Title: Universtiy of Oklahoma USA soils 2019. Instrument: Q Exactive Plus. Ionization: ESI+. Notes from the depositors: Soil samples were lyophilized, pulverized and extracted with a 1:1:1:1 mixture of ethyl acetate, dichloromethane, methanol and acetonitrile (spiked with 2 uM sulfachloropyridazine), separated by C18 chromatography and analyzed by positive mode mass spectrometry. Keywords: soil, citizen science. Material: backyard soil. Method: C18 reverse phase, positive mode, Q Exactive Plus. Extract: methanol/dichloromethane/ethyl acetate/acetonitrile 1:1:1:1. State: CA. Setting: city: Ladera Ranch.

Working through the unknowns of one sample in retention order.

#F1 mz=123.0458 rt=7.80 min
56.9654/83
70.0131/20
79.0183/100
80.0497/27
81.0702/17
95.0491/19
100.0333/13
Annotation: Fragments with one fitting formula: 95.0491 C6H7O+, 79.0183 C5H3O+.

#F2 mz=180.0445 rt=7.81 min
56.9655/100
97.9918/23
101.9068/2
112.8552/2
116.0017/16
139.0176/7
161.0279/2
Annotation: Reads as calcium adduct ion (CaC6H10N3O+). Estimated probability 0.90.

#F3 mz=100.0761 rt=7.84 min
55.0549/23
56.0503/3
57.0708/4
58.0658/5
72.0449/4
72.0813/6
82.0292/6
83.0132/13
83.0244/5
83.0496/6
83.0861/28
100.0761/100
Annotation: C5H10NO+; most likely C5H9NO as [M+H]+. No structure assigned. Estimated probability 0.71.
Annotated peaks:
- 55.0549 C4H7+ loss of CH3NO
- 56.0503 C3H6N+ loss of C2H4O
- 57.0708 C4H9+ loss of HNCO
- 58.0658 C3H8N+ loss of C2H2O
- 72.0449 C3H6NO+ loss of C2H4
- 72.0813 C4H10N+ loss of CO
- 83.0496 C5H7O+ loss of NH3
- 100.0761 C5H10NO+ (precursor)

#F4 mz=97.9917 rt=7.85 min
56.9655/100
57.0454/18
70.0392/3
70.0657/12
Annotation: Likely inorganic or metal-containing ion. A better scan would help confirm this. Estimated probability 0.78.

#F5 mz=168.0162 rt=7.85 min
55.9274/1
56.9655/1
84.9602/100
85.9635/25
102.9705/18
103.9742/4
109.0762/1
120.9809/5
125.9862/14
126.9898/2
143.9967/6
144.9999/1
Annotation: Likely inorganic or metal-containing ion. Estimated probability 0.80.

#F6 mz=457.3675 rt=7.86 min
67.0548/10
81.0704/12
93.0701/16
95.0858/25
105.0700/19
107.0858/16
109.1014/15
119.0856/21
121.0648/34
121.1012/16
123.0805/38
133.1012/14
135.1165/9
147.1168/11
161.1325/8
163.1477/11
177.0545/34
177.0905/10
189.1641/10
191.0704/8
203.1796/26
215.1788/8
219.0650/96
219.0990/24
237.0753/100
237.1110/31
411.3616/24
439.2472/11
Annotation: Ion formula C30H49O3+; adduct and structure open. Likely class: Prenol lipids. Estimated probability 1.00.
Candidates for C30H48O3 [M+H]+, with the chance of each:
- Beta-Boswellic acid, CC1CCC2(C)CCC3(C)C(=CCC4C5(C)CCC(O)C(C)(C(=O)O)C5CCC43C)C2C1C: 0.07
- Ursolic acid, CC1CCC2(C(=O)O)CCC3(C)C(=CCC4C5(C)CCC(O)C(C)(C)C5CCC43C)C2C1C: 0.05
- Katonic acid, CC1(C(=O)O)CCC2(C)CCC3(C)C(=CCC4C5(C)CCC(O)C(C)(C)C5CCC43C)C2C1: 0.04
- something else: 0.84
Annotated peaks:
- 67.0548 C5H7+
- 81.0704 C6H9+
- 93.0701 C7H9+
- 95.0858 C7H11+
- 105.0700 C8H9+
- 107.0858 C8H11+
- 109.1014 C8H13+
- 119.0856 C9H11+
- 121.0648 C8H9O+
- 121.1012 C9H13+
- 123.0805 C8H11O+
- 133.1012 C10H13+
- 135.1165 C10H15+
- 147.1168 C11H15+
- 161.1325 C12H17+
- 163.1477 C12H19+
- 177.0545 C10H9O3+
- 177.0905 C11H13O2+
- 189.1641 C14H21+
- 191.0704 C11H11O3+
- 203.1796 C15H23+
- 215.1788 C16H23+
- 411.3616 C29H47O+ loss of CH2O2

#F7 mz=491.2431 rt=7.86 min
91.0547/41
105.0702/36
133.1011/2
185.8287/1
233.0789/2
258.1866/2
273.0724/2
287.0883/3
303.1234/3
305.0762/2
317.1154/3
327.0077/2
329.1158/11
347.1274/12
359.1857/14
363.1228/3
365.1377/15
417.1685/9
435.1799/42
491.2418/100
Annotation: Tentative composition C30H35O6+. Estimated probability 0.62.
Candidates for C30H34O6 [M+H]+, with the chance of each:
- CC(C)CC1C2=C(Oc3c(C(=O)CCc4ccccc4)c(O)cc(O)c31)C(C)(C)C(=O)C(C)(C)C2=O: 0.28
- CC(C)CC1C2=C(Oc3cc(O)c(C(=O)CCc4ccccc4)c(O)c31)C(C)(C)C(=O)C(C)(C)C2=O: 0.12
- something else: 0.60
Annotated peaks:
- 91.0547 C7H7+
- 105.0702 C8H9+
- 303.1234 C17H19O5+
- 347.1274 C22H19O4+
- 359.1857 C21H27O5+
- 363.1228 C22H19O5+
- 365.1377 C22H21O5+
- 417.1685 C26H25O5+ loss of C4H10O
- 435.1799 C26H27O6+ loss of C4H8
- 491.2418 C30H35O6+ (precursor)

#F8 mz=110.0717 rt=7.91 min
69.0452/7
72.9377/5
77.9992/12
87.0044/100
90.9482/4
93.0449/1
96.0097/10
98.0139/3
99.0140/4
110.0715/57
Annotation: C5H8N3+; most likely C5H7N3 as [M+H]+. No structure assigned. Much of the strong signal is not assigned to this ion.

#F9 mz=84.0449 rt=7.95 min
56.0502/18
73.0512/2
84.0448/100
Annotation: C4H6NO+; most likely C4H5NO as [M+H]+. No structure assigned. Estimated probability 0.79.
Annotated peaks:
- 56.0502 C3H6N+ loss of CO
- 84.0448 C4H6NO+ (precursor)

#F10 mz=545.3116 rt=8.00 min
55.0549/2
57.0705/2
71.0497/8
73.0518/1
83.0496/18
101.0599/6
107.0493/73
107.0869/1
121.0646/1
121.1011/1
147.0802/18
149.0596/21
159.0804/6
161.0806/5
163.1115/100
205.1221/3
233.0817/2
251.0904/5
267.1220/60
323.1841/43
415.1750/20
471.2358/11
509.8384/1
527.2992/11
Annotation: Likely CC(C)(C)c1cc(CCC(=O)OCC(CO)(CO)COC(=O)CCc2ccc(O)c(C(C)(C)C)c2)ccc1O (C31H44O8, [M+H]+). Likely class: Benzene and substituted derivatives. Estimated probability 0.72.
Candidates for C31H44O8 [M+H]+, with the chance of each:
- CC(C)(C)c1cc(CCC(=O)OCC(CO)(CO)COC(=O)CCc2ccc(O)c(C(C)(C)C)c2)ccc1O: 0.72
- something else: 0.28
Annotated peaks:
- 71.0497 C4H7O+
- 83.0496 C5H7O+
- 101.0599 C5H9O2+
- 107.0493 C7H7O+ hydroxybenzyl
- 147.0802 C10H11O+
- 149.0596 C9H9O2+
- 159.0804 C11H11O+
- 161.0806 C7H13O4+
- 163.1115 C11H15O+ (*Cc1ccc(O)c(C(C)(C)C)c1)
- 267.1220 C14H19O5+
- 415.1750 C23H27O7+
- 527.2992 C31H43O7+ loss of H2O

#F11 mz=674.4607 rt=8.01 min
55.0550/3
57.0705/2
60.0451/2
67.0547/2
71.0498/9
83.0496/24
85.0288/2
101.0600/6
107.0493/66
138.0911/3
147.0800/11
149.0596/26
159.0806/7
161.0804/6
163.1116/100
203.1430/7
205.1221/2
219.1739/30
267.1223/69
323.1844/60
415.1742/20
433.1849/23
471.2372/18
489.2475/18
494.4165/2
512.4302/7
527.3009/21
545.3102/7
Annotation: Likely CC(C)(C)c1cc(CCC(=O)OCC(CO)(CO)COC(=O)CCc2cc(C(C)(C)C)c(O)c(C(C)(C)C)c2)cc(C(C)(C)C)c1O (C39H60O8, [M+NH4]+). Likely class: Benzene and substituted derivatives. Estimated probability 0.76.
Candidates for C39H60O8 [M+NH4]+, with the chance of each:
- CC(C)(C)c1cc(CCC(=O)OCC(CO)(CO)COC(=O)CCc2cc(C(C)(C)C)c(O)c(C(C)(C)C)c2)cc(C(C)(C)C)c1O: 0.76
- something else: 0.24
Annotated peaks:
- 71.0498 C4H7O+
- 83.0496 C5H7O+
- 101.0600 C5H9O2+
- 107.0493 C7H7O+ hydroxybenzyl
- 147.0800 C10H11O+
- 149.0596 C9H9O2+
- 159.0806 C11H11O+
- 161.0804 C7H13O4+
- 163.1116 C11H15O+
- 203.1430 C14H19O+
- 219.1739 C15H23O+ (*Cc1cc(C(C)(C)C)c(O)c(C(C)(C)C)c1)
- 267.1223 C14H19O5+
- 323.1844 C18H27O5+
- 433.1849 C23H29O8+
- 489.2475 C27H37O8+
- 512.4302 C30H58NO5+
- 545.3102 C31H45O8+

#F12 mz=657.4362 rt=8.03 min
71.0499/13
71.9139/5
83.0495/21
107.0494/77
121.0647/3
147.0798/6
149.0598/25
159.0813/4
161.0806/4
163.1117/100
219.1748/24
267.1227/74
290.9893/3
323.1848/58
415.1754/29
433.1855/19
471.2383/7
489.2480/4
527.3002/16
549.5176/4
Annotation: Likely CC(C)(C)c1cc(CCC(=O)OCC(CO)(CO)COC(=O)CCc2cc(C(C)(C)C)c(O)c(C(C)(C)C)c2)cc(C(C)(C)C)c1O (C39H60O8, [M+H]+). Estimated probability 0.72.
Candidates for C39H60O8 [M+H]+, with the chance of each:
- CC(C)(C)c1cc(CCC(=O)OCC(CO)(CO)COC(=O)CCc2cc(C(C)(C)C)c(O)c(C(C)(C)C)c2)cc(C(C)(C)C)c1O: 0.72
- something else: 0.28
Annotated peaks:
- 71.0499 C4H7O+
- 83.0495 C5H7O+
- 107.0494 C7H7O+ hydroxybenzyl
- 147.0798 C10H11O+
- 149.0598 C9H9O2+
- 159.0813 C11H11O+
- 161.0806 C7H13O4+
- 163.1117 C11H15O+
- 219.1748 C15H23O+ (*Cc1cc(C(C)(C)C)c(O)c(C(C)(C)C)c1)
- 267.1227 C14H19O5+
- 323.1848 C18H27O5+
- 415.1754 C23H27O7+
- 433.1855 C23H29O8+
- 471.2383 C27H35O7+
- 527.3002 C31H43O7+

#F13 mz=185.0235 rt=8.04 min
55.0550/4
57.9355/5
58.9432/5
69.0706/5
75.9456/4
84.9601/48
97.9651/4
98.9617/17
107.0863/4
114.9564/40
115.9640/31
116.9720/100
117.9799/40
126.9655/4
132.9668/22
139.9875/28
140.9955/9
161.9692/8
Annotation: Likely inorganic or metal-containing ion. Estimated probability 0.80.

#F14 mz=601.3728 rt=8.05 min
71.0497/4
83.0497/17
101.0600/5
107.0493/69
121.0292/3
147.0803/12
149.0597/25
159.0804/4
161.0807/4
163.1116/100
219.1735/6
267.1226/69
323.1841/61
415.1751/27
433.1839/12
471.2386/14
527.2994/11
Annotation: Tentative composition C35H53O8+. Estimated probability 0.63.
Candidates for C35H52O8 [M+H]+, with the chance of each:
- CC(C)(C)c1cc(CCC(=O)OCC(CO)(CO)COC(=O)CCc2cc(C(C)(C)C)c(O)c(C(C)(C)C)c2)ccc1O (in silico): 0.16
- something else: 0.84
Annotated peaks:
- 71.0497 C4H7O+
- 83.0497 C5H7O+
- 101.0600 C5H9O2+
- 107.0493 C7H7O+
- 147.0803 C10H11O+
- 149.0597 C9H9O2+
- 163.1116 C11H15O+
- 267.1226 C14H19O5+
- 415.1751 C23H27O7+
- 471.2386 C27H35O7+
- 527.2994 C31H43O7+ loss of C4H10O

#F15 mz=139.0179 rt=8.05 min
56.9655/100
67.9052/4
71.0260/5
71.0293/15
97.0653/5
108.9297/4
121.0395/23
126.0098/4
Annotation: Reads as calcium adduct ion (CaC4H7N2O+). A better scan would help confirm this. Estimated probability 0.90.

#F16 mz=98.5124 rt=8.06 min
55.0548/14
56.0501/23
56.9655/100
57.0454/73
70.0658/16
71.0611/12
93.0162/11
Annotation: No confident match or formula.

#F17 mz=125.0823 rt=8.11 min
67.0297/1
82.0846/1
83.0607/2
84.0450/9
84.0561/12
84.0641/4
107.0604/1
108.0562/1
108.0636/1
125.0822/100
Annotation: Fragments with one fitting formula: 84.0450 C4H6NO+, 83.0607 C4H7N2+, 67.0297 C3H3N2+.

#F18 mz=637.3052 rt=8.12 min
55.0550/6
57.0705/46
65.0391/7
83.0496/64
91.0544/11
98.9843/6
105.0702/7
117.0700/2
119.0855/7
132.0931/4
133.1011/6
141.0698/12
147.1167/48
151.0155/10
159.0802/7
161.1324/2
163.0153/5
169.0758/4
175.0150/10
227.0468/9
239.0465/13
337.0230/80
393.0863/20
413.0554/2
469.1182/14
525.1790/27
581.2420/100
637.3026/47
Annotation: Tentative composition C33H51O8P2+. Estimated probability 0.66.
Candidates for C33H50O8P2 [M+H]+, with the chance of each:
- CC(C)(C)c1ccc(OP2(=O)OCC3(CO2)COP(=O)(Oc2ccc(C(C)(C)C)cc2C(C)(C)C)OC3)c(C(C)(C)C)c1: 0.49
- something else: 0.51
Annotated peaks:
- 55.0550 C4H7+
- 57.0705 C4H9+
- 65.0391 C5H5+
- 83.0496 C5H7O+
- 91.0544 C7H7+
- 98.9843 H4O4P+
- 105.0702 C8H9+
- 119.0855 C9H11+
- 133.1011 C10H13+
- 141.0698 C11H9+
- 147.1167 C11H15+
- 151.0155 C4H8O4P+
- 159.0802 C11H11O+
- 163.0153 C5H8O4P+
- 175.0150 C6H8O4P+
- 227.0468 C10H12O4P+
- 239.0465 C11H12O4P+
- 337.0230 C11H15O8P2+
- 393.0863 C15H23O8P2+
- 469.1182 C21H27O8P2+
- 525.1790 C25H35O8P2+
- 581.2420 C29H43O8P2+ loss of C4H8
- 637.3026 C33H51O8P2+ (precursor)

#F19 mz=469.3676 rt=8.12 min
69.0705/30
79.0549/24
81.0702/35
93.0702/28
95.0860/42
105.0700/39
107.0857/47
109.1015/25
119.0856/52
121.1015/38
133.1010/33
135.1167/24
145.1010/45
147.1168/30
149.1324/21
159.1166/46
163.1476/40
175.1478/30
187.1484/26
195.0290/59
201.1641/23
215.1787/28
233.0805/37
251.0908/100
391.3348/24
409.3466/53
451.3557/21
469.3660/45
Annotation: C31H49O3+; most likely C31H48O3 as [M+H]+. No structure assigned. Likely class: Prenol lipids. Estimated probability 0.79.
Candidates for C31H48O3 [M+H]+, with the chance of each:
- methyl betulonate, C=C(C)C1CCC2(C(=O)OC)CCC3(C)C(CCC4C5(C)CCC(=O)C(C)(C)C5CCC43C)C12: 0.44
- Methyl oleanonate, COC(=O)C12CCC(C)(C)CC1C1=CCC3C4(C)CCC(=O)C(C)(C)C4CCC3(C)C1(C)CC2: 0.09
- C=C(C)C1CCC2(COC(C)=O)CCC3(C)C(CCC4C5(C)CCC(=O)C(C)C5CCC43C)C12: 0.06
- something else: 0.41
Annotated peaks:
- 69.0705 C5H9+
- 79.0549 C6H7+
- 81.0702 C6H9+
- 93.0702 C7H9+
- 95.0860 C7H11+
- 105.0700 C8H9+
- 107.0857 C8H11+
- 109.1015 C8H13+
- 119.0856 C9H11+
- 121.1015 C9H13+
- 133.1010 C10H13+
- 135.1167 C10H15+
- 145.1010 C11H13+
- 147.1168 C11H15+
- 149.1324 C11H17+
- 159.1166 C12H15+
- 163.1476 C12H19+
- 175.1478 C13H19+
- 187.1484 C14H19+
- 201.1641 C15H21+
- 391.3348 C29H43+ loss of C2H6O3
- 409.3466 C29H45O+ loss of C2H4O2
- 469.3660 C31H49O3+ (precursor)
